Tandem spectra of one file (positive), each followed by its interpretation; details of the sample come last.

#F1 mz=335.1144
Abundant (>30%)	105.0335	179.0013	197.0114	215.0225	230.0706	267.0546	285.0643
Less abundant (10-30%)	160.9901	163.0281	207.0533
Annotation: Likely metal adduct ion. Estimated probability 0.66. RT 4.2 min.

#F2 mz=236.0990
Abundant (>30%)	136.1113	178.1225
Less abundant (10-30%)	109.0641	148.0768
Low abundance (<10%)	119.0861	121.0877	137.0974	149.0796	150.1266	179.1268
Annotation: No confident match or formula. RT 5.4 min.

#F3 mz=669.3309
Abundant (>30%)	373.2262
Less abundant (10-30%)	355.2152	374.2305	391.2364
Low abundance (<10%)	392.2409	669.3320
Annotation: Tentative formulas, best first: C41H46N2NaO5+ (score 0.37, explains 100%). RT 6.6 min.

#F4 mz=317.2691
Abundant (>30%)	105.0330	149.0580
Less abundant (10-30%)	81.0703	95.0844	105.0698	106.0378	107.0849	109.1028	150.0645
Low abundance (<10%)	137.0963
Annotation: Tentative composition C18H37O4+. The call may need more than this one scan. Much of the strong signal is not assigned to this ion. RT 6.7 min.

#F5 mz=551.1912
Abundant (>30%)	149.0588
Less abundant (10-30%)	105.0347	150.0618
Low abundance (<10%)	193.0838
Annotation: Tentative composition C30H31O10+. This scan alone may not settle the call. Estimated probability 0.81. RT 7.2 min.

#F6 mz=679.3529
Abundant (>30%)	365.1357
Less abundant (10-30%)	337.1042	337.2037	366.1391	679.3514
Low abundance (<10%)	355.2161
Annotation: Tentative formulas, best first: C36H55O10S+ (score 0.11, explains 93%). RT 7.3 min.

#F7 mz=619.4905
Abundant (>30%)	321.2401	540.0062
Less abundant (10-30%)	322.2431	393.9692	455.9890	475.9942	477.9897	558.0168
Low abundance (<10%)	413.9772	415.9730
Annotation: The ion is C36H68NaO6+. Much of the strong signal is not assigned to this ion. RT 7.4 min.

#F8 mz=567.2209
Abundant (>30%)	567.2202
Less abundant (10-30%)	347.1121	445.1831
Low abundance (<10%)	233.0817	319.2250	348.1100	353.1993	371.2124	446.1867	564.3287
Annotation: Assigned ions: 347.1121 C18H19O7+, 233.0817 C13H13O4+. C29H36NaO10+; most likely C29H36O10 as [M+Na]+. No structure assigned. Estimated probability 0.80. RT 7.5 min.

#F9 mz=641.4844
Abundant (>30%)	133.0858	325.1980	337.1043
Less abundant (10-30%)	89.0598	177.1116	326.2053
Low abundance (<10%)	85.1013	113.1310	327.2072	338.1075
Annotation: Fragments: 177.1116 C8H17O4+, 133.0858 C6H13O3+, 89.0598 C4H9O2+, 85.1013 C6H13+. The ion is C33H69O11+. RT 7.9 min.

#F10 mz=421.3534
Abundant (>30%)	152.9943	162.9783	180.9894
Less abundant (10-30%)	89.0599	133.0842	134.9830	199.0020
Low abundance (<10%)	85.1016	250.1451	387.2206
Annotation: Tentative composition C23H49O6+. Much of the strong signal is not assigned to this ion. RT 8.0 min.

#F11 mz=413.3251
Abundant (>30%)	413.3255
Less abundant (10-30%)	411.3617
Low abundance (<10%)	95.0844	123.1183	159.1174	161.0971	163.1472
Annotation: Low-mass fragments fit 163.1472 C12H19+, 159.1174 C12H15+. RT 8.4 min.

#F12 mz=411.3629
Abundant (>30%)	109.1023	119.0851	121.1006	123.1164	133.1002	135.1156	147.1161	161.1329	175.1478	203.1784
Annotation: Main product ions: 175.1478 C13H19+, 135.1156 C10H15+. C29H47O+; most likely C29H46O as [M+H]+. No structure assigned. Estimated probability 0.81. RT 8.6 min.
Chance of each structure for C29H46O [M+H]+: CC1(C)CCC2CCC3(C)C(=CCC4C5(C)CCC(=O)C(C)(C)C5CCC43C)C2C1 29%; CC1CCC2(C)CCC3(C)C(=CCC4C5(C)CCC(=O)C(C)C5CCC43C)C2C1C 3%; none of these 68%

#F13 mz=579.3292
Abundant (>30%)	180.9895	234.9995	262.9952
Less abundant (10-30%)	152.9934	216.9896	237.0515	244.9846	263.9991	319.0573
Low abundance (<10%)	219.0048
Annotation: Fragment formulas: 244.9846 C8H6O7P+, 237.0515 C8H14O6P+, 234.9995 C7H8O7P+, 216.9896 C7H6O6P+, 180.9895 C4H6O6P+, 152.9934 C3H6O5P+. Tentative composition C28H52O10P+. Estimated probability 0.67. RT 8.7 min.

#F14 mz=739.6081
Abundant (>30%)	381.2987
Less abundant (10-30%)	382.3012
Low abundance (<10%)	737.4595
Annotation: Tentative composition C42H84NaO8+. Estimated probability 0.50. RT 9.1 min.

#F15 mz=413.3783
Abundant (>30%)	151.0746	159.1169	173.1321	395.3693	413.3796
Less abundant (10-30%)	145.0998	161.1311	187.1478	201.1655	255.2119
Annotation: Peaks explained: 173.1321 C13H17+, 161.1311 C12H17+, 159.1169 C12H15+, 145.0998 C11H13+. The ion is C29H49O+. Class: Steroids and steroid derivatives. Estimated probability 0.99. RT 9.1 min.

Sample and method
Organism: Homo sapiens
Mass spectrometer: maXis
Preparation in this study: Standard methanol extraction of feces; C18 reversed-phase UHPLC; Bruker maXis Impact Q-TOF, positive mode LC-MS/MS.
Study design: Untargeted LC-MS/MS metabolomics of human fecal samples extracted with methanol.
Sample metadata: method: C18 RP-UHPLC, positive mode, maXis Impact; extract: methanol; material: feces
Dataset: DDW fecal samples
Tags: human, fecal
